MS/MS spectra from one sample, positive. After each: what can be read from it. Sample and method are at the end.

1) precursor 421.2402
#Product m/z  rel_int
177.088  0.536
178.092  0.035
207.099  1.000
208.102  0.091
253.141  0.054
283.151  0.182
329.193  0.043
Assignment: [M+H]+ of C16H32N6O7, probably COCOCN(COC)c1nc(N(COC)COC)nc(N(COC)COC)n1. Class: Organonitrogen compounds. (p = 0.76). Retention time: 3.9 min.
Structure candidates for C16H32N6O7 [M+H]+, most likely first: 76% COCOCN(COC)c1nc(N(COC)COC)nc(N(COC)COC)n1 | 24% none of these
Fragment ions: 283.151 C10H23N2O7+ | 253.141 C9H21N2O6+

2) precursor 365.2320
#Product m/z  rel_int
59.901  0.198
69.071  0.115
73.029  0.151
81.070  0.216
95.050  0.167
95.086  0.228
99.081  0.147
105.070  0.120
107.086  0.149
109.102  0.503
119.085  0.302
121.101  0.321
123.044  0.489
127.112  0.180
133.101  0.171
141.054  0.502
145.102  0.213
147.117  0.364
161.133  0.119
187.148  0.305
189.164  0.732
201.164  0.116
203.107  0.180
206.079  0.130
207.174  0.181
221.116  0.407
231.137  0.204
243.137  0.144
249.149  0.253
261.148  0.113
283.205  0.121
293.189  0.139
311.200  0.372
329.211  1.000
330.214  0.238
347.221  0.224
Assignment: Likely formula C21H32O5 ([M+H]+, ion C21H33O5+). (p = 0.93). Retention time: 3.9 min.
Fragment ions: 261.148 C16H21O3+ | 249.149 C15H21O3+ | 207.174 C14H23O+ | 203.107 C13H15O2+ | 201.164 C15H21+ | 189.164 C14H21+ | 187.148 C14H19+ | 161.133 C12H17+ | 147.117 C11H15+ | 145.102 C11H13+ | 141.054 C7H9O3+ | 133.101 C10H13+ | 127.112 C8H15O+ | 123.044 C7H7O2+ | 121.101 C9H13+ | 119.085 C9H11+ | 109.102 C8H13+ | 107.086 C8H11+ | 105.070 C8H9+ | 99.081 C6H11O+ | 95.086 C7H11+ | 95.050 C6H7O+ | 81.070 C6H9+ | 73.029 C3H5O2+ | 69.071 C5H9+

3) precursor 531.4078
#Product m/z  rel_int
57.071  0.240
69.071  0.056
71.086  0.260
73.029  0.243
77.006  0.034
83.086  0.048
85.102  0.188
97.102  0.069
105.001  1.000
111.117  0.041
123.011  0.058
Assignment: Likely CCCCCCCCCCCCOC(=O)CCSCCC(=O)OCCCCCCC(O)CCCCC or a close isomer (C30H58O5S, [M+H]+). Class: Carboxylic acids and derivatives. (p = 0.86). Retention time: 4.0 min.
Structure candidates for C30H58O5S [M+H]+, most likely first: 30% Didodecyl 3,3'-sulphinylbispropionate, CCCCCCCCCCCCOC(=O)CC[S+]([O-])CCC(=O)OCCCCCCCCCCCC | 5% CCCCCCCCCCCCOC(=O)CCSCCC(=O)OCCCCCCC(O)CCCCC | 4% CCCCCCCCCCCCOC(=O)CCSCC(O)C(=O)OCCCCCCCCCCCC | 3% CC(C)CCCCCCCCCOC(=O)CC[S+]([O-])CCC(=O)OCCCCCCCCCC(C)C (in silico) | 3% CCCCCCCCCCCCOC(=O)CCSCCC(=O)OCCCCCCCCCCCCO (in silico) | 55% none of these
Fragment ions: 123.011 C3H7O3S+ | 111.117 C8H15+ | 105.001 C3H5O2S+ | 97.102 C7H13+ | 85.102 C6H13+ | 83.086 C6H11+ | 73.029 C3H5O2+ | 71.086 C5H11+ | 69.071 C5H9+ | 57.071 C4H9+

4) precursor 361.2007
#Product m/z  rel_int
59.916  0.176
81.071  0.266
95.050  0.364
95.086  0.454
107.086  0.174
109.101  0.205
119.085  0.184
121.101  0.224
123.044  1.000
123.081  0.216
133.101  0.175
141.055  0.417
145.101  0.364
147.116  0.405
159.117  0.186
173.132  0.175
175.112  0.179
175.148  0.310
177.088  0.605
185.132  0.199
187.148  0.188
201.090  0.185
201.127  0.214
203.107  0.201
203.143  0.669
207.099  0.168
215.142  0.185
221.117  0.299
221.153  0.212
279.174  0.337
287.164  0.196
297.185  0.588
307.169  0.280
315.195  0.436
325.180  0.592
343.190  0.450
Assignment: Likely formula C21H28O5 ([M+H]+, ion C21H29O5+). Class: Prenol lipids. (p = 0.88). Retention time: 4.0 min.
Fragment ions: 315.195 C20H27O3+ | 307.169 C21H23O2+ | 297.185 C20H25O2+ | 287.164 C18H23O3+ | 279.174 C20H23O+ | 221.117 C13H17O3+ | 203.143 C14H19O+ | 203.107 C13H15O2+ | 201.127 C14H17O+ | 187.148 C14H19+ | 185.132 C14H17+ | 175.148 C13H19+ | 175.112 C12H15O+ | 173.132 C13H17+ | 159.117 C12H15+ | 147.116 C11H15+ | 145.101 C11H13+ | 141.055 C7H9O3+ | 133.101 C10H13+ | 123.081 C8H11O+ | 123.044 C7H7O2+ | 121.101 C9H13+ | 119.085 C9H11+ | 109.101 C8H13+ | 107.086 C8H11+ | 95.086 C7H11+ | 95.050 C6H7O+ | 81.071 C6H9+

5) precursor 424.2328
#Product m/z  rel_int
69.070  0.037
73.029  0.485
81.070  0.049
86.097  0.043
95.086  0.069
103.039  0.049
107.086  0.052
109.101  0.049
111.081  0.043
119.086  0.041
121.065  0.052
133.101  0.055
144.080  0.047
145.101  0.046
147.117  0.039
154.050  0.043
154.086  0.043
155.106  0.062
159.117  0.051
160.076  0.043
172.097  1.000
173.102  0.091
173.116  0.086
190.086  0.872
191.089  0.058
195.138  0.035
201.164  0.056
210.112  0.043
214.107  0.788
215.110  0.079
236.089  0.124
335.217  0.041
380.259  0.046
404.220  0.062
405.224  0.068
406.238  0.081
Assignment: Likely formula C22H33NO7 ([M+H]+, ion C22H34NO7+). (p = 0.77). Retention time: 4.0 min.
Fragment ions: 214.107 C10H16NO4+ | 201.164 C15H21+ | 190.086 C11H12NO2+ | 172.097 C8H14NO3+ | 160.076 C10H10NO+ | 159.117 C12H15+ | 155.106 C9H15O2+ | 154.086 C8H12NO2+ | 154.050 C7H8NO3+ | 145.101 C11H13+ | 144.080 C10H10N+ | 133.101 C10H13+ | 121.065 C8H9O+ | 119.086 C9H11+ | 111.081 C7H11O+ | 109.101 C8H13+ | 107.086 C8H11+ | 103.039 C4H7O3+ | 95.086 C7H11+ | 86.097 C5H12N+ | 81.070 C6H9+ | 73.029 C3H5O2+

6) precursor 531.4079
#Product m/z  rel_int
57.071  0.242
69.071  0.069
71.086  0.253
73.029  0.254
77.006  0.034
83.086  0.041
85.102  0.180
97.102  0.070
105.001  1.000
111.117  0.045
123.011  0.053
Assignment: Likely CCCCCCCCCCCCOC(=O)CCSCCC(=O)OCCCCCCC(O)CCCCC or a close isomer (C30H58O5S, [M+H]+). Class: Carboxylic acids and derivatives. (p = 0.87). Retention time: 4.0 min.
Structure candidates for C30H58O5S [M+H]+, most likely first: 30% Didodecyl 3,3'-sulphinylbispropionate, CCCCCCCCCCCCOC(=O)CC[S+]([O-])CCC(=O)OCCCCCCCCCCCC | 5% CCCCCCCCCCCCOC(=O)CCSCCC(=O)OCCCCCCC(O)CCCCC | 4% CCCCCCCCCCCCOC(=O)CCSCC(O)C(=O)OCCCCCCCCCCCC | 3% CC(C)CCCCCCCCCOC(=O)CC[S+]([O-])CCC(=O)OCCCCCCCCCC(C)C (in silico) | 3% CCCCCCCCCCCCOC(=O)CCSCCC(=O)OCCCCCCCCCCCCO (in silico) | 55% none of these
Fragment ions: 123.011 C3H7O3S+ | 111.117 C8H15+ | 105.001 C3H5O2S+ | 97.102 C7H13+ | 85.102 C6H13+ | 83.086 C6H11+ | 73.029 C3H5O2+ | 71.086 C5H11+ | 69.071 C5H9+ | 57.071 C4H9+

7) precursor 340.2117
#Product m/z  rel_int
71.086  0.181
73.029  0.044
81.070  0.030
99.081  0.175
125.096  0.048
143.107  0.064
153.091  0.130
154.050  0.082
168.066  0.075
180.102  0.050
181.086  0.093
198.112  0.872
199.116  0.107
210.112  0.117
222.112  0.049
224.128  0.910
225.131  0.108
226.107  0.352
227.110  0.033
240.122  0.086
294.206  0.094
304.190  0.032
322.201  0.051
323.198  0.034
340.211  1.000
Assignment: Likely formula C18H29NO5 ([M+H]+, ion C18H30NO5+). (p = 0.87). Retention time: 4.1 min.
Fragment ions: 340.211 C18H30NO5+ precursor | 322.201 C18H28NO4+ | 294.206 C17H28NO3+ | 226.107 C11H16NO4+ | 224.128 C12H18NO3+ | 222.112 C12H16NO3+ | 210.112 C11H16NO3+ | 198.112 C10H16NO3+ | 181.086 C10H13O3+ | 180.102 C10H14NO2+ | 168.066 C8H10NO3+ | 154.050 C7H8NO3+ | 153.091 C9H13O2+ | 143.107 C8H15O2+ | 125.096 C8H13O+ | 99.081 C6H11O+ | 73.029 C3H5O2+ | 71.086 C5H11+

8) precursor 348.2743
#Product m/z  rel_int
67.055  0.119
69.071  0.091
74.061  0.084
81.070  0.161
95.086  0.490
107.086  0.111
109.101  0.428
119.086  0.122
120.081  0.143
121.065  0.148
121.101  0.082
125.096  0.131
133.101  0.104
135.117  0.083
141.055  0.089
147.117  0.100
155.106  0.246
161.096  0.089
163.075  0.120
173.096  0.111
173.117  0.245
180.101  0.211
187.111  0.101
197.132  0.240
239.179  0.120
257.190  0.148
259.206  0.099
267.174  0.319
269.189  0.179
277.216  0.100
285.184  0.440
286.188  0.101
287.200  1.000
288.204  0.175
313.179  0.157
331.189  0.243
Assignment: Ion formula probably C18H38NO5+. Retention time: 4.1 min.

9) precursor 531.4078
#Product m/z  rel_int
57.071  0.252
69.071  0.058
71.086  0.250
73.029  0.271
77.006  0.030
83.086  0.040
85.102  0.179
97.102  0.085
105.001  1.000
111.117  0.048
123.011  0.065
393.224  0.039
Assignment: Likely CCCCCCCCCCCCOC(=O)CCSCCC(=O)OCCCCCCC(O)CCCCC or a close isomer (C30H58O5S, [M+H]+). Class: Carboxylic acids and derivatives. (p = 0.86). Retention time: 4.1 min.
Structure candidates for C30H58O5S [M+H]+, most likely first: 30% Didodecyl 3,3'-sulphinylbispropionate, CCCCCCCCCCCCOC(=O)CC[S+]([O-])CCC(=O)OCCCCCCCCCCCC | 5% CCCCCCCCCCCCOC(=O)CCSCCC(=O)OCCCCCCC(O)CCCCC | 4% CCCCCCCCCCCCOC(=O)CCSCC(O)C(=O)OCCCCCCCCCCCC | 3% CC(C)CCCCCCCCCOC(=O)CC[S+]([O-])CCC(=O)OCCCCCCCCCC(C)C (in silico) | 3% CCCCCCCCCCCCOC(=O)CCSCCC(=O)OCCCCCCCCCCCCO (in silico) | 55% none of these
Fragment ions: 123.011 C3H7O3S+ | 111.117 C8H15+ | 105.001 C3H5O2S+ | 97.102 C7H13+ | 85.102 C6H13+ | 73.029 C3H5O2+ | 71.086 C5H11+ | 69.071 C5H9+ | 57.071 C4H9+

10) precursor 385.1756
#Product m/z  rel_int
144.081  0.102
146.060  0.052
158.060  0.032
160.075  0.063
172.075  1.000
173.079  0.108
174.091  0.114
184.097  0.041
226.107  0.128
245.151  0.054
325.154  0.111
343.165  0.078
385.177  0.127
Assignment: Likely formula C21H24N2O5 ([M+H]+, ion C21H25N2O5+). (p = 0.74). Retention time: 4.1 min.
Fragment ions: 385.177 C21H25N2O5+ precursor | 226.107 C11H16NO4+ | 184.097 C9H14NO3+ | 174.091 C11H12NO+ | 172.075 C11H10NO+ | 160.075 C10H10NO+ | 146.060 C9H8NO+ | 144.081 C10H10N+

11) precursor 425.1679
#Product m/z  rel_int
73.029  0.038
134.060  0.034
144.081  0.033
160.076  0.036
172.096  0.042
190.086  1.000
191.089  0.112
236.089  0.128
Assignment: Likely formula C21H26N2O6 ([M+Na]+, ion C21H26N2NaO6+). This ion alone may not settle the call. (p = 0.83). Retention time: 4.1 min.
Fragment ions: 236.089 C10H15NNaO4+ | 190.086 C11H12NO2+ | 172.096 C8H14NO3+

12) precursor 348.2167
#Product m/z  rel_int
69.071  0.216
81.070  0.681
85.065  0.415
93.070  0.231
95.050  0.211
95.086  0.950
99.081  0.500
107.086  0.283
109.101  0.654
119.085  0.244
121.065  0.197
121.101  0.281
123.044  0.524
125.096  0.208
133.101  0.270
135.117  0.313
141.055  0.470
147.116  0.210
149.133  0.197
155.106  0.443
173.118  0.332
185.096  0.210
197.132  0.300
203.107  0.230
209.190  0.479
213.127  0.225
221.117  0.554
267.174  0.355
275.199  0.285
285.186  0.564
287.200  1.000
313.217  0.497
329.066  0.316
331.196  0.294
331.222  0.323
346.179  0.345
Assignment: Likely formula C20H26O4 ([M+NH4]+, ion C20H30NO4+). (p = 0.96). Retention time: 4.1 min.
Fragment ions: 285.186 C19H25O2+ | 267.174 C19H23O+ | 213.127 C15H17O+ | 209.190 C14H25O+ | 203.107 C13H15O2+ | 197.132 C15H17+ | 185.096 C13H13O+ | 173.118 C9H17O3+ | 155.106 C9H15O2+ | 149.133 C11H17+ | 147.116 C11H15+ | 141.055 C7H9O3+ | 135.117 C10H15+ | 133.101 C10H13+ | 125.096 C8H13O+ | 123.044 C7H7O2+ | 121.101 C9H13+ | 121.065 C8H9O+ | 119.085 C9H11+ | 109.101 C8H13+ | 107.086 C8H11+ | 99.081 C6H11O+ | 95.086 C7H11+ | 95.050 C6H7O+ | 93.070 C7H9+ | 85.065 C5H9O+ | 81.070 C6H9+ | 69.071 C5H9+

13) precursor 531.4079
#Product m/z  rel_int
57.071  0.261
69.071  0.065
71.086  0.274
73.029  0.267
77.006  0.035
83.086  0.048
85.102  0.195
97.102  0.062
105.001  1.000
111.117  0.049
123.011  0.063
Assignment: Likely CCCCCCCCCCCCOC(=O)CCSCCC(=O)OCCCCCCC(O)CCCCC or a close isomer (C30H58O5S, [M+H]+). Class: Carboxylic acids and derivatives. (p = 0.86). Retention time: 4.2 min.
Structure candidates for C30H58O5S [M+H]+, most likely first: 30% Didodecyl 3,3'-sulphinylbispropionate, CCCCCCCCCCCCOC(=O)CC[S+]([O-])CCC(=O)OCCCCCCCCCCCC | 5% CCCCCCCCCCCCOC(=O)CCSCCC(=O)OCCCCCCC(O)CCCCC | 4% CCCCCCCCCCCCOC(=O)CCSCC(O)C(=O)OCCCCCCCCCCCC | 3% CC(C)CCCCCCCCCOC(=O)CC[S+]([O-])CCC(=O)OCCCCCCCCCC(C)C (in silico) | 3% CCCCCCCCCCCCOC(=O)CCSCCC(=O)OCCCCCCCCCCCCO (in silico) | 55% none of these
Fragment ions: 123.011 C3H7O3S+ | 111.117 C8H15+ | 105.001 C3H5O2S+ | 97.102 C7H13+ | 85.102 C6H13+ | 83.086 C6H11+ | 73.029 C3H5O2+ | 71.086 C5H11+ | 69.071 C5H9+ | 57.071 C4H9+

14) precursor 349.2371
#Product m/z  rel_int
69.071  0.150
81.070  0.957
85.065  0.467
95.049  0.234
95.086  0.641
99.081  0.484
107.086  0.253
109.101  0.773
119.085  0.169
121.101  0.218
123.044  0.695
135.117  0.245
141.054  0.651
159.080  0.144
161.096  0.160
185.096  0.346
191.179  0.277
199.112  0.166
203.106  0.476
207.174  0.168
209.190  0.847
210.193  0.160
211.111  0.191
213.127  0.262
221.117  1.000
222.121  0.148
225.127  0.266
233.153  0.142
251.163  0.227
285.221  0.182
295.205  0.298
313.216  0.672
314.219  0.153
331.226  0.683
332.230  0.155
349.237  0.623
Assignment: Likely formula C21H32O4 ([M+H]+, ion C21H33O4+). Class: Prenol lipids. (p = 0.81). Retention time: 4.2 min.
Fragment ions: 349.237 C21H33O4+ precursor | 233.153 C15H21O2+ | 221.117 C13H17O3+ | 209.190 C14H25O+ | 207.174 C14H23O+ | 203.106 C13H15O2+ | 191.179 C14H23+ | 185.096 C13H13O+ | 161.096 C11H13O+ | 159.080 C11H11O+ | 141.054 C7H9O3+ | 135.117 C10H15+ | 123.044 C7H7O2+ | 121.101 C9H13+ | 119.085 C9H11+ | 109.101 C8H13+ | 107.086 C8H11+ | 99.081 C6H11O+ | 95.086 C7H11+ | 95.049 C6H7O+ | 85.065 C5H9O+ | 81.070 C6H9+ | 69.071 C5H9+

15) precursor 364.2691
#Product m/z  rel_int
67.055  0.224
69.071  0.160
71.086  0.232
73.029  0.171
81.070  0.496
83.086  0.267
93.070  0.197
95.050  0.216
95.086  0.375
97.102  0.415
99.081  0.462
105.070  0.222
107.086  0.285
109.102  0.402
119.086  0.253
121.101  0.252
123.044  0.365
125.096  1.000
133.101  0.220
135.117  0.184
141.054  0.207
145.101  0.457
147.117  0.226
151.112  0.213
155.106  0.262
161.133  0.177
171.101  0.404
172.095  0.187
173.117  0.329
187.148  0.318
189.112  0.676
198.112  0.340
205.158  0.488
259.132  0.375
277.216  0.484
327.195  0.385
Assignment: Ion formula probably C18H38NO6+. (p = 0.70). Retention time: 4.2 min.
Fragment ions: 198.112 C10H16NO3+ | 189.112 C9H17O4+ | 187.148 C14H19+ | 173.117 C9H17O3+ | 171.101 C9H15O3+ | 161.133 C12H17+ | 155.106 C9H15O2+ | 151.112 C10H15O+ | 147.117 C11H15+ | 145.101 C11H13+ | 141.054 C7H9O3+ | 135.117 C10H15+ | 133.101 C10H13+ | 125.096 C8H13O+ | 123.044 C7H7O2+ | 121.101 C9H13+ | 119.086 C9H11+ | 109.102 C8H13+ | 107.086 C8H11+ | 105.070 C8H9+ | 99.081 C6H11O+ | 97.102 C7H13+ | 95.086 C7H11+ | 95.050 C6H7O+ | 93.070 C7H9+ | 83.086 C6H11+ | 81.070 C6H9+ | 73.029 C3H5O2+ | 71.086 C5H11+ | 69.071 C5H9+ | 67.055 C5H7+

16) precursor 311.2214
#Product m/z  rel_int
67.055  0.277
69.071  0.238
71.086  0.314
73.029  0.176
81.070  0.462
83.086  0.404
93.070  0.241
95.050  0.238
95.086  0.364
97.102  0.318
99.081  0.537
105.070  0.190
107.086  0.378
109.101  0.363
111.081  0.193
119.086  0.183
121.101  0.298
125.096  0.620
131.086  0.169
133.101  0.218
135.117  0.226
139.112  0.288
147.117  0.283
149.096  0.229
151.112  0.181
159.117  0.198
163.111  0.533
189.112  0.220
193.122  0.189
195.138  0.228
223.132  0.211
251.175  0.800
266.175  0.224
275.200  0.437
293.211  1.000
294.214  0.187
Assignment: Composition C18H31O4+; not identified further. (p = 1.00). Retention time: 4.2 min.
Fragment ions: 195.138 C12H19O2+ | 193.122 C12H17O2+ | 189.112 C9H17O4+ | 163.111 C11H15O+ | 159.117 C12H15+ | 151.112 C10H15O+ | 149.096 C10H13O+ | 147.117 C11H15+ | 139.112 C9H15O+ | 135.117 C10H15+ | 133.101 C10H13+ | 131.086 C10H11+ | 125.096 C8H13O+ | 121.101 C9H13+ | 119.086 C9H11+ | 111.081 C7H11O+ | 109.101 C8H13+ | 107.086 C8H11+ | 105.070 C8H9+ | 99.081 C6H11O+ | 97.102 C7H13+ | 95.086 C7H11+ | 95.050 C6H7O+ | 93.070 C7H9+ | 83.086 C6H11+ | 81.070 C6H9+ | 73.029 C3H5O2+ | 71.086 C5H11+ | 69.071 C5H9+ | 67.055 C5H7+

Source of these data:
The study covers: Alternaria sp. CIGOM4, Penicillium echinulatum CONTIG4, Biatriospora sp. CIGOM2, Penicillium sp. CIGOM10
Acquired on: Q Exactive Plus
Study design: Fungal strains from deep-sea sediments of the Gulf of Mexico were grown on rice medium under different temperature and light conditions (OSMAC) to explore chemical diversity and antimicrobial potential. Extracts were profiled by LC-MS/MS and molecular networking.
Run details: material: fungal solid rice culture extract; extract: methanol-chloroform 1:1, defatted with hexane
Data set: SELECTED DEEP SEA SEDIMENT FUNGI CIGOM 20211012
